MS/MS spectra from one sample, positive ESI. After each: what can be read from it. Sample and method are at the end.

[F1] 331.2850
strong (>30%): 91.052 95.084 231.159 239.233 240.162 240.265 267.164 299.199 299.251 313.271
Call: Ion formula probably C19H39O4+. Some main peaks are unassigned, so the spectrum may be mixed. RT = 8.0 min

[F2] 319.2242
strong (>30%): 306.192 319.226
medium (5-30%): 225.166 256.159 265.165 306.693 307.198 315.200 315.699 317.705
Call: Ion formula probably C18H32NaO3+. This ion alone may not settle the call. Some main peaks are unassigned, so the spectrum may be mixed. RT = 8.1 min

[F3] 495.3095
strong (>30%): 155.010 [C3H8O5P+] 229.047 [C6H14O7P+] 495.310 [C24H48O8P+ (precursor)]
medium (5-30%): 95.084 98.985 [H4O4P+] 173.021 [C3H10O6P+] 247.057 [C6H16O8P+] 281.078 [C10H18O7P+] 323.297 [C21H39O2+] 455.358
Call: Probably LPG O-18:2, C24H47O8P, as [M+H]+. (p = 0.71). RT = 8.1 min

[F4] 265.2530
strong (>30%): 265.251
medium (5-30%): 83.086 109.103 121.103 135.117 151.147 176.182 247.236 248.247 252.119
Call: Ion formula C18H33O+; adduct and structure open. RT = 8.1 min

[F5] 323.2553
strong (>30%): 323.255 [C18H36NaO3+ (precursor)]
medium (5-30%): 247.241 265.252 283.264 [C18H35O2+ loss of HNaO] 284.264
weak (<5%): 95.087 [C7H11+] 125.097 [C8H13O+] 140.117 213.186 [C13H25O2+] 293.219
Call: Ion formula probably C18H36NaO3+. This scan alone may not settle the call. (p = 0.83). RT = 8.1 min

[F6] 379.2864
strong (>30%): 123.045 [C7H7O2+] 361.273 [C23H37O3+ loss of H2O] 379.288 [C23H39O4+ (precursor)]
medium (5-30%): 339.220 357.231 358.235 361.227 362.248 362.277 375.245
Call: Ion formula probably C23H39O4+. This scan alone may not settle the call. (p = 0.74). RT = 8.1 min

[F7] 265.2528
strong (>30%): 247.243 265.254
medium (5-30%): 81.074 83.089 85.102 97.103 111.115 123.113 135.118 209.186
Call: Ion formula C18H33O+; adduct and structure open. RT = 8.2 min

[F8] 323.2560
strong (>30%): 283.263 [C18H35O2+ loss of HNaO] 323.256 [C18H36NaO3+ (precursor)]
medium (5-30%): 81.071 [C6H9+] 191.177 247.243 [C18H31+ loss of H5NaO3] 265.253 [C18H33O+ loss of H3NaO2]
weak (<5%): 95.086 [C7H11+] 111.080 [C7H11O+] 149.131 266.253
Call: Ion formula probably C18H36NaO3+. (p = 0.85). RT = 8.2 min

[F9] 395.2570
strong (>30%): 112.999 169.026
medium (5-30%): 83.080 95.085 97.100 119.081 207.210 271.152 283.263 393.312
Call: By mass alone: 119.081 C4H11N2O2+, 97.100 C7H13+. No confident formula. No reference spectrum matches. RT = 8.2 min

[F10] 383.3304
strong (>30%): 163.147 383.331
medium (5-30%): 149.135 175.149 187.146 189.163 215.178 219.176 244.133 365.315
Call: Ion formula C27H43O+; adduct and structure open. This scan alone may not settle the call. RT = 8.2 min

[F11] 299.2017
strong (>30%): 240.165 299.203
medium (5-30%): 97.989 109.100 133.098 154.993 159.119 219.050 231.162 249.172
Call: No confident formula. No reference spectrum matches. RT = 8.3 min

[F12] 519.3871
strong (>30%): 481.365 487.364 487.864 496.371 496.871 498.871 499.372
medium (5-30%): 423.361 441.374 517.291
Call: Losses from the precursor: CH4O to 487.364. No confident formula. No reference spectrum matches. RT = 8.3 min

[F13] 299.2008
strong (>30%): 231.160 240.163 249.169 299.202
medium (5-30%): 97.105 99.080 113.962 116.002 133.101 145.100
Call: Ion formula probably C20H27O2+. Some main peaks are unassigned, so the spectrum may be mixed. RT = 8.3 min

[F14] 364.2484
strong (>30%): 152.071 [C8H10NO2+] 364.248 [C21H34NO4+ (precursor)]
medium (5-30%): 101.060 [C5H9O2+] 134.060 [C8H8NO+] 164.069 252.128
weak (<5%): 108.081 [C7H10N+] 234.113 [C13H16NO3+] 264.199 346.232
Call: Ion formula probably C21H34NO4+. This scan alone may not settle the call. (p = 0.80). RT = 8.4 min

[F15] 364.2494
strong (>30%): 152.072 [C8H10NO2+] 364.249 [C21H34NO4+ (precursor)]
medium (5-30%): 101.061 [C5H9O2+] 264.197 [C16H26NO2+] 346.237 [C21H32NO3+ loss of H2O] 347.295
weak (<5%): 102.063 123.043 153.074 234.114 [C13H16NO3+]
Call: Ion formula probably C21H34NO4+. (p = 0.85). RT = 8.4 min

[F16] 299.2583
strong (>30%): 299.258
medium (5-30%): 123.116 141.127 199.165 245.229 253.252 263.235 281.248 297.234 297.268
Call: Ion formula C18H35O3+; adduct and structure open. RT = 8.4 min

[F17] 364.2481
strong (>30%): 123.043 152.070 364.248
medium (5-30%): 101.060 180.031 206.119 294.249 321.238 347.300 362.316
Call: C21H34NO4+; most likely C21H33NO4 as [M+H]+. No structure assigned. RT = 8.4 min

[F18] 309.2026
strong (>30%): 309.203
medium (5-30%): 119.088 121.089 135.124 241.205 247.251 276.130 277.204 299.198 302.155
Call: No confident formula. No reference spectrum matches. RT = 8.4 min

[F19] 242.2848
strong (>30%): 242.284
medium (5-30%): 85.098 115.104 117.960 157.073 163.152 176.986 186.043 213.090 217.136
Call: Ion formula probably C16H36N+. RT = 8.4 min

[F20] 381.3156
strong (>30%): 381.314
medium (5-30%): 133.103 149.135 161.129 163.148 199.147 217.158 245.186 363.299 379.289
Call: Ion formula probably C27H41O+. This scan alone may not settle the call. RT = 8.5 min

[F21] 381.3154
strong (>30%): 381.316 [C27H41O+ (precursor)]
medium (5-30%): 135.118 [C10H15+] 139.113 [C9H15O+] 149.132 [C11H17+] 161.135 163.145 173.133 [C13H17+] 219.174 [C15H23O+] 245.190 [C17H25O+] 257.189 [C18H25O+]
Call: Ion formula probably C27H41O+. (p = 0.83). RT = 8.5 min

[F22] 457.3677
strong (>30%): 439.359 [C30H47O2+ loss of H2O] 440.361 457.369 [C30H49O3+ (precursor)]
medium (5-30%): 161.133 [C12H17+] 175.147 [C13H19+] 177.162 201.163 [C15H21+] 215.178 [C16H23+] 219.174 [C15H23O+] 421.345 [C30H45O+ loss of 2 H2O]
Call: C30H49O3+; most likely C30H48O3 as [M+H]+. No structure assigned. (p = 0.84). RT = 8.5 min

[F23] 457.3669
strong (>30%): 201.164 [C15H21+] 215.178 [C16H23+] 421.352 439.354 [C30H47O2+ loss of H2O] 457.366 [C30H49O3+ (precursor)]
medium (5-30%): 159.117 [C12H15+] 161.130 189.165 [C14H21+] 227.178 [C17H23+] 233.194
Call: C30H49O3+; most likely C30H48O3 as [M+H]+. No structure assigned. (p = 0.79). RT = 8.6 min

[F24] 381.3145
strong (>30%): 381.314 [C27H41O+ (precursor)]
medium (5-30%): 135.118 [C10H15+] 147.115 149.131 [C11H17+] 161.133 [C12H17+] 163.147 [C12H19+] 175.149 [C13H19+] 217.158 [C15H21O+] 219.177 271.206 [C19H27O+]
Call: Ion formula probably C27H41O+. (p = 0.84). RT = 8.6 min

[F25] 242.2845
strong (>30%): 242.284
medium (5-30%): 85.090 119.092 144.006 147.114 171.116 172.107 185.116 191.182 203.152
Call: Ion formula probably C16H36N+. RT = 8.6 min

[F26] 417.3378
strong (>30%): 137.060 [C8H9O2+] 417.338 [C27H45O3+ (precursor)]
medium (5-30%): 107.087 [C8H11+] 119.085 [C9H11+] 121.103 138.064 169.024 177.090 [C11H13O2+] 179.182 399.322
Call: Ion formula probably C27H45O3+. (p = 0.58). RT = 8.6 min

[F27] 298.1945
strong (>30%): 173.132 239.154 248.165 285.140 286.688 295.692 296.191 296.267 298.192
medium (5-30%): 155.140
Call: No confident formula. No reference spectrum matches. RT = 8.6 min

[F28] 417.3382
strong (>30%): 137.060 [C8H9O2+] 417.338 [C27H45O3+ (precursor)]
medium (5-30%): 112.999 147.121 177.092 [C11H13O2+] 211.204 [C14H27O+] 293.286 [C20H37O+] 364.174 391.240 404.199
Call: Ion formula probably C27H45O3+. (p = 0.56). RT = 8.6 min

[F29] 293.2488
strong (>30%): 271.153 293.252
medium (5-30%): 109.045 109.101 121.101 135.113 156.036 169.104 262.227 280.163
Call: By mass alone: 121.101 C9H13+. No confident formula. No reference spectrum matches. RT = 8.6 min

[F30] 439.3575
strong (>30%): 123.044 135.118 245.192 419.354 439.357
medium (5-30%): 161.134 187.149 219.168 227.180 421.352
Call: Ion formula C30H47O2+; adduct and structure open. RT = 8.7 min

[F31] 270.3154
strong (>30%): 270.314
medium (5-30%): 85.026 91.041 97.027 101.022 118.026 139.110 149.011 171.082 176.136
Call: Ion formula C18H40N+; adduct and structure open. RT = 8.7 min

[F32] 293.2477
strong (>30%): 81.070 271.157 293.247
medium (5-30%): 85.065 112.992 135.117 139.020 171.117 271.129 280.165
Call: Ion formula probably C19H33O2+. Some main peaks are unassigned, so the spectrum may be mixed. RT = 8.7 min

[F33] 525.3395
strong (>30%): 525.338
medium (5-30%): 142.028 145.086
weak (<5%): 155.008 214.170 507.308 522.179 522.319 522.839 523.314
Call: Ion formula probably C27H50NaO8+. This ion alone may not settle the call. RT = 8.7 min

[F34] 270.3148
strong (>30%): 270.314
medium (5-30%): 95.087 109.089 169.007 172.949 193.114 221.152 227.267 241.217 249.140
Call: Ion formula C18H40N+; adduct and structure open. This scan alone may not settle the call. RT = 8.8 min

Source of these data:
Sample origin: Mus musculus
Acquired on: maXis
This injection: material: cecum; treatment: Streptococcus with PIC
Study: CalTech murine model autism study
